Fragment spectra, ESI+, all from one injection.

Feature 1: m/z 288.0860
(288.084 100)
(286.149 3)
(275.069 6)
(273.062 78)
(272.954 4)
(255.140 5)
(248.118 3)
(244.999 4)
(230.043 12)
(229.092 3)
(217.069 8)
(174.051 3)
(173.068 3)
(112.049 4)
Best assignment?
Likely formula C15H13NO5 ([M+H]+, ion C15H14NO5+). This scan alone may not settle the call. Estimated probability 0.93. Observed at 4.2 min.
Peak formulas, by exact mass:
- 230.043: C12H8NO4+ (loss of C3H6O)
- 288.084: C15H14NO5+ precursor

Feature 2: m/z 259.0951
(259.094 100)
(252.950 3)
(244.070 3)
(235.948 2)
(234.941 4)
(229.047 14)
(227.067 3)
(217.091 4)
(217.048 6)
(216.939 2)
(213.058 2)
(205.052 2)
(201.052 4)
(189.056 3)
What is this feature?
Ion formula probably C15H15O4+. Observed at 4.7 min.

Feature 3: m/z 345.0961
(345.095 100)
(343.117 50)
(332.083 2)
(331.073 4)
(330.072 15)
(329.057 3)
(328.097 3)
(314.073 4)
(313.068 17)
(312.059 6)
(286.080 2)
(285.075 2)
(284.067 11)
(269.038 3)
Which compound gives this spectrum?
Composition C18H17O7+; not identified further. Observed at 4.9 min.

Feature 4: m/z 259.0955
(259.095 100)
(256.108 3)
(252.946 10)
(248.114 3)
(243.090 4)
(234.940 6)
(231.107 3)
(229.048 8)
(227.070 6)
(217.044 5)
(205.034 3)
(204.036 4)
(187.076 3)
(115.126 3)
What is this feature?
Ion formula probably C15H15O4+. Observed at 4.4 min.

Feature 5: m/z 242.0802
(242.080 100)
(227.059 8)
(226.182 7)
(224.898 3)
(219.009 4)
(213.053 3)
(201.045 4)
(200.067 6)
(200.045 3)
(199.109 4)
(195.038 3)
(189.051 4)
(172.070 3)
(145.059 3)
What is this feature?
Ion formula probably C14H12NO3+. This scan alone may not settle the call. Observed at 4.3 min.

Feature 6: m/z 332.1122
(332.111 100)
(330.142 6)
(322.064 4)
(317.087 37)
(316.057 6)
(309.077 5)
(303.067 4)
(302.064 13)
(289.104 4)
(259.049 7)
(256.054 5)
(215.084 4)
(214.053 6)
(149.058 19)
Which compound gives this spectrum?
Ion formula probably C17H18NO6+. Estimated probability 0.69. Observed at 4.3 min.
Peak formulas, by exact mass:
- 149.058: C9H9O2+
- 289.104: C16H17O5+ (loss of HNCO)
- 302.064: C15H12NO6+ (loss of C2H6)
- 332.111: C17H18NO6+ precursor

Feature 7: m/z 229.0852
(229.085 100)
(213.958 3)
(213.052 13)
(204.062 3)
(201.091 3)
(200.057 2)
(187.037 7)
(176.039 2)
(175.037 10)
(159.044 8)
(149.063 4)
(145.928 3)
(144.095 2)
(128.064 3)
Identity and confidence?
Likely formula C14H12O3 ([M+H]+, ion C14H13O3+). Estimated probability 0.75. Observed at 4.7 min.
Peak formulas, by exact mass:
- 159.044: C10H7O2+ (loss of C4H6O)
- 175.037: C10H7O3+ (loss of C4H6)
- 187.037: C11H7O3+ (loss of C3H6)
- 201.091: C13H13O2+ (loss of CO)
- 213.052: C13H9O3+ (loss of CH4)
- 229.085: C14H13O3+ precursor
Structure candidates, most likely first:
- 0.07 Marmesin, CC(C)(O)C1Cc2cc3ccc(=O)oc3cc2O1 as [M+H-H2O]+
- 0.04 O=c1c2c(oc3ccccc13)OC1CCCC21 as [M+H]+
- 0.89 none of these

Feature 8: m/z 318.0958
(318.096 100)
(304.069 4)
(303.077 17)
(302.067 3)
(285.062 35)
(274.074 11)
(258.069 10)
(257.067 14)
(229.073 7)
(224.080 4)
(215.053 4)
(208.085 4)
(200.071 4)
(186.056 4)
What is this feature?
Likely formula C16H15NO6 ([M+H]+, ion C16H16NO6+). Estimated probability 0.83. Observed at 4.4 min.
Peak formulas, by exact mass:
- 186.056: C11H8NO2+
- 200.071: C12H10NO2+
- 215.053: C9H11O6+
- 302.067: C15H12NO6+ (loss of CH4)
- 318.096: C16H16NO6+ precursor
Structure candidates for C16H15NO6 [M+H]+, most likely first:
- 0.13 COc1ccc2c(=O)c3c(O)cc(OC)c(O)c3n(C)c2c1O
- 0.05 buxifoliadine-H, COc1c(O)ccc2c(=O)c3c(O)cc(O)c(OC)c3n(C)c12
- 0.05 1,4,5-trihydroxy-2,3-dimethoxy-10-methylacridin-9-one, COc1c(OC)c(O)c2c(c1O)c(=O)c1cccc(O)c1n2C
- 0.05 1,5,6-trihydroxy-2,3-dimethoxy-10-methylacridin-9-one, COc1cc2c(c(O)c1OC)c(=O)c1ccc(O)c(O)c1n2C
- 0.04 1,3,6-trihydroxy-2,5-dimethoxy-10-methylacridin-9-one, COc1c(O)cc2c(c1O)c(=O)c1ccc(O)c(OC)c1n2C
- 0.68 none of these

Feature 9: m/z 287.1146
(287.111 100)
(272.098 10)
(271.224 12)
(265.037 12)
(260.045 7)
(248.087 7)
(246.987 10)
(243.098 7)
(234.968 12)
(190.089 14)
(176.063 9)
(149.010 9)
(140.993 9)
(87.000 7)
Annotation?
Composition C17H16N2NaO+; not identified further. This ion alone may not settle the call. Observed at 4.7 min.

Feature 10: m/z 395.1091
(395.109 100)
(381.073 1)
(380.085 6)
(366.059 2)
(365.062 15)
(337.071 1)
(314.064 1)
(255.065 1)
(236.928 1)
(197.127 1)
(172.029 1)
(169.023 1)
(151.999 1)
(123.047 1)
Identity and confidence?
[M+Na]+ of C20H20O7; probably Tangeritin, COc1ccc(-c2cc(=O)c3c(OC)c(OC)c(OC)c(OC)c3o2)cc1 or a near isomer. Likely class: Flavonoids. Estimated probability 0.70. Observed at 4.8 min.
Peak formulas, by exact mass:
- 169.023: C9H6NaO2+
- 255.065: C15H11O4+
- 365.062: C18H14NaO7+ (loss of C2H6)
- 395.109: C20H20NaO7+ precursor
Structure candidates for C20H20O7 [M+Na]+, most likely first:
- 0.40 Tangeritin, COc1ccc(-c2cc(=O)c3c(OC)c(OC)c(OC)c(OC)c3o2)cc1
- 0.05 5,6,7,8-tetramethoxy-2-(2-methoxyphenyl)chromen-4-one, COc1ccccc1-c1cc(=O)c2c(OC)c(OC)c(OC)c(OC)c2o1
- 0.04 Sinensetin, COc1ccc(-c2cc(=O)c3c(OC)c(OC)c(OC)cc3o2)cc1OC
- 0.51 none of these

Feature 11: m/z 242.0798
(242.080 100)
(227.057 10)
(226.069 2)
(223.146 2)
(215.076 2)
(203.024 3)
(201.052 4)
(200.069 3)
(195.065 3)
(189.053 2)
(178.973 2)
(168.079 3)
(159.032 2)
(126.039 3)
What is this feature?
Ion formula probably C14H12NO3+. Estimated probability 0.55. Observed at 4.3 min.
Peak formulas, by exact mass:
- 168.079: C12H10N+ (loss of C2H2O3)
- 189.053: C11H9O3+ (loss of C3H3N)
- 200.069: C12H10NO2+ (loss of C2H2O)
- 201.052: C12H9O3+ (loss of C2H3N)
- 242.080: C14H12NO3+ precursor

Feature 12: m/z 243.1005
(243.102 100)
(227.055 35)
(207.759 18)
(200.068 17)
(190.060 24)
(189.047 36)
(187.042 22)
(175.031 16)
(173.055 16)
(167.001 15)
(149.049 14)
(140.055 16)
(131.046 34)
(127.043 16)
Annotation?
Ion formula probably C15H15O3+. This scan alone may not settle the call. Observed at 4.3 min.

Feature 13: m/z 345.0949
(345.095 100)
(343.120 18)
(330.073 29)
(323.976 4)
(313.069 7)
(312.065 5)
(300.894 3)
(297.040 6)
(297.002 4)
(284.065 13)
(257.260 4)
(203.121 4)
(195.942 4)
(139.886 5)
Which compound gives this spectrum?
Likely formula C18H16O7 ([M+H]+, ion C18H17O7+). Observed at 5.0 min.

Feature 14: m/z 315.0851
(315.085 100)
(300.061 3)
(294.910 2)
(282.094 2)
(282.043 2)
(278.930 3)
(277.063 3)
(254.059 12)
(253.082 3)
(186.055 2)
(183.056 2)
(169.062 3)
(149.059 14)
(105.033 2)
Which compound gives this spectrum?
Composition C17H15O6+; not identified further. This scan alone may not settle the call. Observed at 4.8 min.

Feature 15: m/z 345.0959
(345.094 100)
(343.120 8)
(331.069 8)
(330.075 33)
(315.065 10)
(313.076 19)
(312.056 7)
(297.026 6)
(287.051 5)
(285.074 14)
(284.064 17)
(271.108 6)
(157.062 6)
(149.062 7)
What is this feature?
Composition C18H17O7+; not identified further. Observed at 5.0 min.

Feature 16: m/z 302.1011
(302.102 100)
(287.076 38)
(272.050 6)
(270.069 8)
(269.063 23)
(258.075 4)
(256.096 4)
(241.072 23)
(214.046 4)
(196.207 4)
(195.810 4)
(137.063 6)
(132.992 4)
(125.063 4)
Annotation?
Likely formula C16H15NO5 ([M+H]+, ion C16H16NO5+). Estimated probability 0.71. Observed at 4.4 min.
Peak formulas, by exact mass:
- 214.046: C12H8NO3+ (loss of C4H8O2)
- 256.096: C15H14NO3+ (loss of CH2O2)
- 258.075: C14H12NO4+ (loss of C2H4O)
- 302.102: C16H16NO5+ precursor

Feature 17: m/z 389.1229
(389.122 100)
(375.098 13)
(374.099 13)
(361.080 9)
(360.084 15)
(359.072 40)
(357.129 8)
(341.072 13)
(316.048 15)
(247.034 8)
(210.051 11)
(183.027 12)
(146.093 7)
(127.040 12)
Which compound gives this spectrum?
Composition C20H21O8+; not identified further. This scan alone may not settle the call. Observed at 4.6 min.

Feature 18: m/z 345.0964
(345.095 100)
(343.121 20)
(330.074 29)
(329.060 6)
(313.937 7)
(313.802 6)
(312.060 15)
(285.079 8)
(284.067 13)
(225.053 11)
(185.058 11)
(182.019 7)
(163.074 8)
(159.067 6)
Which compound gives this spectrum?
Likely formula C18H16O7 ([M+H]+, ion C18H17O7+). Observed at 5.0 min.

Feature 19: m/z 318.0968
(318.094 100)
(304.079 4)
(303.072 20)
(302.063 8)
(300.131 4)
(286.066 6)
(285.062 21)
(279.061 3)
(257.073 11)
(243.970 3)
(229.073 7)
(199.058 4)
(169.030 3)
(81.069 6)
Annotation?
Likely formula C16H15NO6 ([M+H]+, ion C16H16NO6+). Estimated probability 0.83. Observed at 4.4 min.
Peak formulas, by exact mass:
- 81.069: C6H9+
- 199.058: C9H11O5+
- 302.063: C15H12NO6+ (loss of CH4)
- 304.079: C15H14NO6+ (loss of CH2)
- 318.094: C16H16NO6+ precursor

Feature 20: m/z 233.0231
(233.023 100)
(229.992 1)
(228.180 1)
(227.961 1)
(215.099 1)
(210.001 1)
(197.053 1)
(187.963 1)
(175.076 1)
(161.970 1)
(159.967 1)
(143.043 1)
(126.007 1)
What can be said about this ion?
Ion formula probably C9H11Cl2N2O+. Observed at 4.4 min.

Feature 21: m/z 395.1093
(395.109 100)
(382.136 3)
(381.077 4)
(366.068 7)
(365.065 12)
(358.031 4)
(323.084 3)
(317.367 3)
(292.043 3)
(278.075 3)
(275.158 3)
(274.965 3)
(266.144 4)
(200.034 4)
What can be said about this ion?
Ion formula probably C20H20NaO7+. Observed at 4.9 min.

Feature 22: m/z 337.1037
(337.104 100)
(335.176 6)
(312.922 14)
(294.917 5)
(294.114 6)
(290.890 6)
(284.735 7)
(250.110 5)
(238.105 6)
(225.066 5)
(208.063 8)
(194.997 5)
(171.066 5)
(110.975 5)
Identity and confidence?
Ion formula probably C18H18NaO5+. This ion alone may not settle the call. Observed at 4.6 min.

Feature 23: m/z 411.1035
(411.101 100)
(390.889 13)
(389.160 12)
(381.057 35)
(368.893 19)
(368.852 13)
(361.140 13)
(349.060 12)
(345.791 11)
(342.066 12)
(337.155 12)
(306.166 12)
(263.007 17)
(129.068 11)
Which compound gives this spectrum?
Ion formula probably C20H20NaO8+. Much of the strong signal is not assigned to this ion. Observed at 4.4 min.

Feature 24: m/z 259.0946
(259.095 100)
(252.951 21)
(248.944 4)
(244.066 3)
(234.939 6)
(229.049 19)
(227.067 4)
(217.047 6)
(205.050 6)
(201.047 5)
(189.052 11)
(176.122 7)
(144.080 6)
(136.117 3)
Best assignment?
Composition C15H15O4+; not identified further. This scan alone may not settle the call. Observed at 4.8 min.

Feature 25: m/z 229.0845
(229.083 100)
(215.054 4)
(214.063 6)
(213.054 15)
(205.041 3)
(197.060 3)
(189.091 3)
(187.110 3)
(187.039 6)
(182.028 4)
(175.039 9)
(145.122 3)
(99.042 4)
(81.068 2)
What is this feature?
Ion formula probably C14H13O3+. Estimated probability 0.86. Observed at 4.6 min.
Peak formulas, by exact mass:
- 81.068: C6H9+
- 99.042: C5H7O2+
- 175.039: C10H7O3+ (loss of C4H6)
- 187.039: C11H7O3+ (loss of C3H6)
- 197.060: C13H9O2+ (loss of CH4O)
- 213.054: C13H9O3+ (loss of CH4)
- 229.083: C14H13O3+ precursor

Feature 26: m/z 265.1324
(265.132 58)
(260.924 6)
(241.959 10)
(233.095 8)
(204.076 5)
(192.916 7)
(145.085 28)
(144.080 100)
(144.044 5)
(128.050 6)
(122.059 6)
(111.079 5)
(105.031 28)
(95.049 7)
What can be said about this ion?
[M+H]+ of C17H16N2O; best candidate, uncertain: N-[2-(1H-indol-3-yl)ethyl]benzamide, O=C(NCCc1c[nH]c2ccccc12)c1ccccc1. Likely class: Indoles and derivatives. Estimated probability 0.67. Observed at 4.7 min.
Peak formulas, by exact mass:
- 95.049: C6H7O+
- 105.031: C7H5O+
- 111.079: C7H11O+
- 122.059: C7H8NO+
- 128.050: C9H6N+
- 144.044: C9H6NO+
- 144.080: C10H10N+
- 265.132: C17H17N2O+ precursor
Structure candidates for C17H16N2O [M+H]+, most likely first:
- 0.67 N-[2-(1H-indol-3-yl)ethyl]benzamide, O=C(NCCc1c[nH]c2ccccc12)c1ccccc1
- 0.33 none of these

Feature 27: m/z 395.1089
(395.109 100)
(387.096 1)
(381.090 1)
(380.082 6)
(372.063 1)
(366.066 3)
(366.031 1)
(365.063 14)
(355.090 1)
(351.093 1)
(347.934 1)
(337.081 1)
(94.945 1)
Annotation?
[M+Na]+ of C20H20O7; probably Tangeritin, COc1ccc(-c2cc(=O)c3c(OC)c(OC)c(OC)c(OC)c3o2)cc1 or a near isomer. Estimated probability 0.75. Observed at 4.9 min.
Peak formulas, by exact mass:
- 365.063: C18H14NaO7+ (loss of C2H6)
- 381.090: C19H18NaO7+ (loss of CH2)
- 395.109: C20H20NaO7+ precursor
Structure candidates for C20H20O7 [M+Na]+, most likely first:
- 0.43 Tangeritin, COc1ccc(-c2cc(=O)c3c(OC)c(OC)c(OC)c(OC)c3o2)cc1
- 0.05 5,6,7,8-tetramethoxy-2-(2-methoxyphenyl)chromen-4-one, COc1ccccc1-c1cc(=O)c2c(OC)c(OC)c(OC)c(OC)c2o1
- 0.04 Sinensetin, COc1ccc(-c2cc(=O)c3c(OC)c(OC)c(OC)cc3o2)cc1OC
- 0.48 none of these

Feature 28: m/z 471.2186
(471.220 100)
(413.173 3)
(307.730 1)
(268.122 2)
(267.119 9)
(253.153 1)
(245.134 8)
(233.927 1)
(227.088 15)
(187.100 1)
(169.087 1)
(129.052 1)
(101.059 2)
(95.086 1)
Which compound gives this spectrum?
Ion formula probably C21H36NaO10+. Estimated probability 0.68. Observed at 4.2 min.
Peak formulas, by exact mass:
- 95.086: C7H11+
- 101.059: C5H9O2+
- 129.052: C4H10NaO3+
- 413.173: C18H30NaO9+ (loss of C3H6O)
- 471.220: C21H36NaO10+ precursor
Structure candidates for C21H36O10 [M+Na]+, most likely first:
- 0.08 CC(O)COC(=O)CCCCC(=O)OCC(C)OC(=O)CCCCC(=O)OCC(C)O (in silico)
- 0.04 CC(COC(=O)CCCCC(=O)OCCCO)OC(=O)CCCCC(=O)OCCCO (in silico)
- 0.88 none of these

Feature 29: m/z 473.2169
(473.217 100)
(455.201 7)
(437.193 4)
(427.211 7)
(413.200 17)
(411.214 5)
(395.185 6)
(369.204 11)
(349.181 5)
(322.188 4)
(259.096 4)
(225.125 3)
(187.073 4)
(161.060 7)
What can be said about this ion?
Ion formula probably C26H33O8+. This scan alone may not settle the call. Estimated probability 0.80. Observed at 4.7 min.
Peak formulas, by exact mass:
- 161.060: C10H9O2+
- 187.073: C12H11O2+
- 225.125: C16H17O+
- 259.096: C15H15O4+
- 369.204: C23H29O4+
- 395.185: C24H27O5+ (loss of C2H6O3)
- 411.214: C25H31O5+ (loss of CH2O3)
- 427.211: C25H31O6+ (loss of CH2O2)
- 437.193: C26H29O6+ (loss of 2 H2O)
- 455.201: C26H31O7+ (loss of H2O)
- 473.217: C26H33O8+ precursor
Structure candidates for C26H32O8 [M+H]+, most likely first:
- 0.11 CC1(C)OC2CC(=O)OCC23C1CC(O)C1(C)C3CCC2(C)C(c3ccoc3)OC(=O)C3OC321
- 0.05 berkeleyacetal A, COC(=O)C12C(=O)C(C)OC3OC(=O)C(C)(CC4C(C)=C5CC(=O)OC(C)(C)C5=CCC41C)C32
- 0.84 none of these

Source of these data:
Organism or sample type: Citrus sinensis
MS platform: maXis 4G
Preparation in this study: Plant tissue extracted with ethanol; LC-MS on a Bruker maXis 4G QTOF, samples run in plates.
Genotype: rootstock: Swingle
Material: Budwood
Hlb disease rating: 5
Strain: Valencia
Title: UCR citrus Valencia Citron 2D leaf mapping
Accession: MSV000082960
